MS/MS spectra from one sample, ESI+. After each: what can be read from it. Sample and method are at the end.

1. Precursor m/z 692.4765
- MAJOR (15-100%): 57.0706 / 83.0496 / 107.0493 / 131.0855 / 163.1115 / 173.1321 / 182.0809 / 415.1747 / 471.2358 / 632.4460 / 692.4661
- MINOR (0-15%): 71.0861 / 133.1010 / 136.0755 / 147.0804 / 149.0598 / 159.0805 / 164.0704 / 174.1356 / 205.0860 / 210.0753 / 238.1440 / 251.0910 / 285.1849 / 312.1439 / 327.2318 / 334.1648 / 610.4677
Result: Small ions: 173.1321 C13H17+, 133.1010 C10H13+, 131.0855 C10H11+, 107.0493 C7H7O+, 83.0496 C5H7O+, 71.0861 C5H11+, 57.0706 C4H9+. Formula candidates: C36H70NO9S+, score 0.13; C39H66NO9+, score 0.09. tR 230 s.

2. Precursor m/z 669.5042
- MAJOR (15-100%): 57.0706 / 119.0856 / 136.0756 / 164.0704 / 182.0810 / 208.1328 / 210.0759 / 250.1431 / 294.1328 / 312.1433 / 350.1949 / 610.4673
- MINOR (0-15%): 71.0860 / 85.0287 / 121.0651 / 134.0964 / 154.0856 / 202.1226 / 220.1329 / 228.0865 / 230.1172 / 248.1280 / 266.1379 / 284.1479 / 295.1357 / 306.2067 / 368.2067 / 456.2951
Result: Small ions: 134.0964 C9H12N+, 121.0651 C8H9O+, 119.0856 C9H11+, 85.0287 C4H5O2+, 71.0860 C5H11+, 57.0706 C4H9+. Formula candidates: C37H69N2O8+, score 0.34. tR 231 s.

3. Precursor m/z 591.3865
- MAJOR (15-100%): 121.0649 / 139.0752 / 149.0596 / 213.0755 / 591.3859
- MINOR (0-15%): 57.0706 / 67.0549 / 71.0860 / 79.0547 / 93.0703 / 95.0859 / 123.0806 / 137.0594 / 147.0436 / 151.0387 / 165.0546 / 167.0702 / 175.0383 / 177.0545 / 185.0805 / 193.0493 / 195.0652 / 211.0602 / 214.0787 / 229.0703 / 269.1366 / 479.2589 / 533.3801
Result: Small ions: 123.0806 C8H11O+, 121.0649 C8H9O+, 95.0859 C7H11+, 93.0703 C7H9+, 79.0547 C6H7+, 71.0860 C5H11+, 67.0549 C5H7+, 57.0706 C4H9+. Formula candidates: C34H55O8+, score 0.27. tR 227 s.

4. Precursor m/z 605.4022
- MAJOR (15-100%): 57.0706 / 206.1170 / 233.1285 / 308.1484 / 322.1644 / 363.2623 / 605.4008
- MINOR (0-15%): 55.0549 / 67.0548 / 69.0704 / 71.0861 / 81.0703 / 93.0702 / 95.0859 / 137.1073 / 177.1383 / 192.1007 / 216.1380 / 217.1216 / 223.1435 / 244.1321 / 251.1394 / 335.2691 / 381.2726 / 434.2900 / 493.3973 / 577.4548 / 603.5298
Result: Small ions: 137.1073 C8H13N2+, 95.0859 C7H11+, 93.0702 C7H9+, 81.0703 C6H9+, 71.0861 C5H11+, 69.0704 C5H9+, 67.0548 C5H7+, 57.0706 C4H9+, 55.0549 C4H7+. tR 232 s.

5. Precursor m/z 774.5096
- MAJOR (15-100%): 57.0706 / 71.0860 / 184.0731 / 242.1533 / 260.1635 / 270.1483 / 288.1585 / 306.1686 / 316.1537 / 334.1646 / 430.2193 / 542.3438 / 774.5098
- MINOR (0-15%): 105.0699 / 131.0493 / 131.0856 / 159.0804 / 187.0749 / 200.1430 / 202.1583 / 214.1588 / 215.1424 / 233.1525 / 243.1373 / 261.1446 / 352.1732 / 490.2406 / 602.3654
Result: Small ions: 131.0856 C10H11+, 105.0699 C8H9+, 71.0860 C5H11+, 57.0706 C4H9+. tR 231 s.

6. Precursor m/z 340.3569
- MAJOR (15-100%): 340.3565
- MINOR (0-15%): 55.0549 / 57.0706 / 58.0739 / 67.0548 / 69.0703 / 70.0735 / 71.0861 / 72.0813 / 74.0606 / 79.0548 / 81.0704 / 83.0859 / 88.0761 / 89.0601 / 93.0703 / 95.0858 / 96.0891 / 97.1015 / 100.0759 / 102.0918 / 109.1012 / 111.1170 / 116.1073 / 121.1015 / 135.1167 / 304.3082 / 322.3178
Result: Likely formula C22H45NO ([M+H]+, ion C22H46NO+). (p = 0.74). tR 227 s.
Candidates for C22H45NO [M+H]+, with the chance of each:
  Docosanamide, CCCCCCCCCCCCCCCCCCCCCC(N)=O, p=23%
  something else, p=77%
Fragment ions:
  340.3565 C22H46NO+ precursor
  135.1167 C10H15+
  121.1015 C9H13+
  116.1073 C6H14NO+
  111.1170 C8H15+
  109.1012 C8H13+
  102.0918 C5H12NO+
  100.0759 C5H10NO+
  97.1015 C7H13+
  95.0858 C7H11+
  93.0703 C7H9+
  88.0761 C4H10NO+
  83.0859 C6H11+
  81.0704 C6H9+
  79.0548 C6H7+
  74.0606 C3H8NO+
  72.0813 C4H10N+
  71.0861 C5H11+
  69.0703 C5H9+
  67.0548 C5H7+
  57.0706 C4H9+
  55.0549 C4H7+

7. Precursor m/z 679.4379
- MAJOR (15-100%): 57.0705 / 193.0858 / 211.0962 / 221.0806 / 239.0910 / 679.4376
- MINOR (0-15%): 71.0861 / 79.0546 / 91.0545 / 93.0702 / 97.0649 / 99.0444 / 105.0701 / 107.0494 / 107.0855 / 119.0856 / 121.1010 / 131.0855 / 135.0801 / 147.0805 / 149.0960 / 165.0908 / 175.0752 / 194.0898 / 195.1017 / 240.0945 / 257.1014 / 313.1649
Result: Small ions: 131.0855 C10H11+, 121.1010 C9H13+, 119.0856 C9H11+, 107.0855 C8H11+, 107.0494 C7H7O+, 105.0701 C8H9+, 99.0444 C5H7O2+, 97.0649 C6H9O+, 93.0702 C7H9+, 91.0545 C7H7+, 79.0546 C6H7+, 71.0861 C5H11+, 57.0705 C4H9+. Formula candidates: C38H63O10+, score 0.12. tR 227 s.

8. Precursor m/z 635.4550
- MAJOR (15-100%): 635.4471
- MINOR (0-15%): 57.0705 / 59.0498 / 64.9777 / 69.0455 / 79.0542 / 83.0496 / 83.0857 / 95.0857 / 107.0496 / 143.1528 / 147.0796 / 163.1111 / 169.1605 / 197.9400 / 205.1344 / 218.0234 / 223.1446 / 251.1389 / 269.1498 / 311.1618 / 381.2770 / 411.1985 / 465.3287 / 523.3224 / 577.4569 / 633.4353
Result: Small ions: 107.0496 C7H7O+, 95.0857 C7H11+, 83.0857 C6H11+, 83.0496 C5H7O+, 79.0542 C6H7+, 69.0455 C3H5N2+, 59.0498 C3H7O+, 57.0705 C4H9+. tR 233 s.

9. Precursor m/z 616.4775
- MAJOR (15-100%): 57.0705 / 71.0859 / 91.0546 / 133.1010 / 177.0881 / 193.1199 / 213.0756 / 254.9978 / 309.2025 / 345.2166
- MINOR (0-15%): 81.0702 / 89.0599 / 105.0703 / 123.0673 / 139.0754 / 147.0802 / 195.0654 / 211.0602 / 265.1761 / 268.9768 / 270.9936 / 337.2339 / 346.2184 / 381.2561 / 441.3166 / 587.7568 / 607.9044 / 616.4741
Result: Small ions: 133.1010 C10H13+, 105.0703 C8H9+, 91.0546 C7H7+, 71.0859 C5H11+, 57.0705 C4H9+. Commonly read as 91.0546 (benzyl or tropylium), though other structures fit. tR 230 s.

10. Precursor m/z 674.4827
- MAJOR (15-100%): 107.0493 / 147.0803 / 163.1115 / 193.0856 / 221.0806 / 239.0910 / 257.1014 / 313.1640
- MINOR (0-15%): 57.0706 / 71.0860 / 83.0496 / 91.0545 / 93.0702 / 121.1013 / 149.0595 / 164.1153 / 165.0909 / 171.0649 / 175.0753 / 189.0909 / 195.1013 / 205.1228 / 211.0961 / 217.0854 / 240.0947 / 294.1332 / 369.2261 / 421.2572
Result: Small ions: 107.0493 C7H7O+, 93.0702 C7H9+, 83.0496 C5H7O+, 71.0860 C5H11+, 57.0706 C4H9+. tR 228 s.

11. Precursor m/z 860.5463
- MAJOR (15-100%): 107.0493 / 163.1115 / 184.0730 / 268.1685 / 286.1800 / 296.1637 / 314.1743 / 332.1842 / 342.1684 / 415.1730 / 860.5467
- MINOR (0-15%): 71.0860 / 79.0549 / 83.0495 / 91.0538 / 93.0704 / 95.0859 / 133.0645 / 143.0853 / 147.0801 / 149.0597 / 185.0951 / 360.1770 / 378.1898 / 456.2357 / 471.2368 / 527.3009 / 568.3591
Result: Best ion formula, uncertain: C46H80NNaO10P+. Another ion of the same compound would help confirm this. (p = 0.66). tR 231 s.
Fragment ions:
  860.5467 C46H80NNaO10P+ precursor
  286.1800 C18H24NO2+
  163.1115 C11H15O+
  149.0597 C9H9O2+
  147.0801 C10H11O+
  143.0853 C11H11+
  133.0645 C9H9O+
  107.0493 C7H7O+
  95.0859 C7H11+
  93.0704 C7H9+
  91.0538 C7H7+
  83.0495 C5H7O+
  79.0549 C6H7+
  71.0860 C5H11+

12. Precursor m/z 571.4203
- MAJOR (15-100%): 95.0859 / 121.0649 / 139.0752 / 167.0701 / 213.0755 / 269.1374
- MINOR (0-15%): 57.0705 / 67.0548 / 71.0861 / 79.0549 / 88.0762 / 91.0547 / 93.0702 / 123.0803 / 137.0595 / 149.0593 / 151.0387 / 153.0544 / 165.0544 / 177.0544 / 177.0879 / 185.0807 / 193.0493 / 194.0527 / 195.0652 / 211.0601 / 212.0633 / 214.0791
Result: Best ion formula, uncertain: C32H59O8+. (p = 0.53). tR 229 s.
Fragment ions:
  269.1374 C14H21O5+
  213.0755 C10H13O5+
  211.0601 C10H11O5+
  195.0652 C10H11O4+
  193.0493 C10H9O4+
  185.0807 C9H13O4+
  167.0701 C9H11O3+
  165.0544 C9H9O3+
  153.0544 C8H9O3+
  151.0387 C8H7O3+
  149.0593 C9H9O2+
  139.0752 C8H11O2+
  123.0803 C8H11O+
  121.0649 C8H9O+
  95.0859 C7H11+
  93.0702 C7H9+
  91.0547 C7H7+
  79.0549 C6H7+
  71.0861 C5H11+
  67.0548 C5H7+
  57.0705 C4H9+

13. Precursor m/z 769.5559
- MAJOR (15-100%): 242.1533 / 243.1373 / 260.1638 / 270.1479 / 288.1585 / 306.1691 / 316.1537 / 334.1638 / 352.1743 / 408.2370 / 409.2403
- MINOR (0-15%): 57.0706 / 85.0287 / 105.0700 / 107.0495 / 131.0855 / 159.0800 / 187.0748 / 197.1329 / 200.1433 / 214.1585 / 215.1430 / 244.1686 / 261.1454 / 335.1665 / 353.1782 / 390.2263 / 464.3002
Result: Small ions: 131.0855 C10H11+, 107.0495 C7H7O+, 105.0700 C8H9+, 85.0287 C4H5O2+, 57.0706 C4H9+. tR 231 s.

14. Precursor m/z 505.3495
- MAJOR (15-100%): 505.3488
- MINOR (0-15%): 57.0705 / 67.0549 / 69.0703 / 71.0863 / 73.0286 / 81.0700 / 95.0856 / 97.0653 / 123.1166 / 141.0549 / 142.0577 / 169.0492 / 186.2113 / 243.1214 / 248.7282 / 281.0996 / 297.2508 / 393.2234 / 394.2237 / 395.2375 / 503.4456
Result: Small ions: 141.0549 C7H9O3+, 123.1166 C9H15+, 97.0653 C6H9O+, 95.0856 C7H11+, 81.0700 C6H9+, 73.0286 C3H5O2+, 71.0863 C5H11+, 69.0703 C5H9+, 67.0549 C5H7+, 57.0705 C4H9+. tR 231 s.

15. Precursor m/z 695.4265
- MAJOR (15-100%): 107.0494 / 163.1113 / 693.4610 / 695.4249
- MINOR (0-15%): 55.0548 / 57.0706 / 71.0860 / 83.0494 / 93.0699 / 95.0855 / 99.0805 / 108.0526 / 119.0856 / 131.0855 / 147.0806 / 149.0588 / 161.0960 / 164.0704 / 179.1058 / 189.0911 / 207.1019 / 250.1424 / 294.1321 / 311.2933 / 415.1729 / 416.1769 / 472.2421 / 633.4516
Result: Small ions: 131.0855 C10H11+, 119.0856 C9H11+, 107.0494 C7H7O+, 99.0805 C6H11O+, 95.0855 C7H11+, 93.0699 C7H9+, 83.0494 C5H7O+, 71.0860 C5H11+, 57.0706 C4H9+, 55.0548 C4H7+. tR 231 s.

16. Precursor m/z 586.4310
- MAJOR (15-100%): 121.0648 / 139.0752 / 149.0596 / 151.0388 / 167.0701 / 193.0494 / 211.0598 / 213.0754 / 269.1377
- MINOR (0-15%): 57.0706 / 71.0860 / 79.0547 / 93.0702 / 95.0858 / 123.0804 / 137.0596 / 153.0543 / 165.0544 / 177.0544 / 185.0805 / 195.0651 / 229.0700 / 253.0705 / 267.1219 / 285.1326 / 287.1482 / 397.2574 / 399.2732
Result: Best ion formula, uncertain: C32H60NO8+. (p = 0.59). tR 228 s.
Fragment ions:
  399.2732 C22H39O6+
  397.2574 C22H37O6+
  287.1482 C14H23O6+
  285.1326 C14H21O6+
  269.1377 C14H21O5+
  267.1219 C14H19O5+
  253.0705 C12H13O6+
  229.0700 C10H13O6+
  213.0754 C10H13O5+
  211.0598 C10H11O5+
  195.0651 C10H11O4+
  193.0494 C10H9O4+
  185.0805 C9H13O4+
  177.0544 C10H9O3+
  167.0701 C9H11O3+
  165.0544 C9H9O3+
  153.0543 C8H9O3+
  151.0388 C8H7O3+
  149.0596 C9H9O2+
  139.0752 C8H11O2+
  137.0596 C8H9O2+
  123.0804 C8H11O+
  121.0648 C8H9O+
  95.0858 C7H11+
  93.0702 C7H9+
  79.0547 C6H7+
  71.0860 C5H11+
  57.0706 C4H9+

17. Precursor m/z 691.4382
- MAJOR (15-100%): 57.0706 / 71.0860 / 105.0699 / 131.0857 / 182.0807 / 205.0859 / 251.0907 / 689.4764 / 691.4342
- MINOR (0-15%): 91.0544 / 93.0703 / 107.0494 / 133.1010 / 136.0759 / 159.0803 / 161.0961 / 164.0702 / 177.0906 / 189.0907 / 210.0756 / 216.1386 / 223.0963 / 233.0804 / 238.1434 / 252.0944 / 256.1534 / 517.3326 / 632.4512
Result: Small ions: 136.0759 C8H10NO+, 133.1010 C10H13+, 131.0857 C10H11+, 107.0494 C7H7O+, 105.0699 C8H9+, 93.0703 C7H9+, 91.0544 C7H7+, 71.0860 C5H11+, 57.0706 C4H9+. tR 233 s.

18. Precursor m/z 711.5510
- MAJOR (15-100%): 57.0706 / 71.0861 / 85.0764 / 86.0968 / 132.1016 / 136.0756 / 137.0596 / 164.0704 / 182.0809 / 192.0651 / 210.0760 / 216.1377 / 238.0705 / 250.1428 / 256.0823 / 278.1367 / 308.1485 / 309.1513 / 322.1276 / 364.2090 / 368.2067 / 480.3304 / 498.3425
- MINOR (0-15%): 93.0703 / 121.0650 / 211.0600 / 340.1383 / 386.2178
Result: Small ions: 121.0650 C8H9O+, 93.0703 C7H9+, 86.0968 C5H12N+, 85.0764 C4H9N2+, 71.0861 C5H11+, 57.0706 C4H9+. Commonly read as 86.0968 (leucine or isoleucine immonium), though other structures fit. tR 234 s.

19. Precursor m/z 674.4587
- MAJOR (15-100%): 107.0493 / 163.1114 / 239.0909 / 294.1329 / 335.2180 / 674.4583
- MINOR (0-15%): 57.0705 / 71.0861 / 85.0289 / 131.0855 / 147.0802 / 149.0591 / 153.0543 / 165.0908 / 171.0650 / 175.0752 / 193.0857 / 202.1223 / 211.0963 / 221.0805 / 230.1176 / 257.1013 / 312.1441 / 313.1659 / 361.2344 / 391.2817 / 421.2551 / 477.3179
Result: Small ions: 131.0855 C10H11+, 107.0493 C7H7O+, 85.0289 C4H5O2+, 71.0861 C5H11+, 57.0705 C4H9+. Formula candidates: C37H65NNaO8+, score 0.15. tR 230 s.

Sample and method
Acquired on: Q Exactive Plus
Sample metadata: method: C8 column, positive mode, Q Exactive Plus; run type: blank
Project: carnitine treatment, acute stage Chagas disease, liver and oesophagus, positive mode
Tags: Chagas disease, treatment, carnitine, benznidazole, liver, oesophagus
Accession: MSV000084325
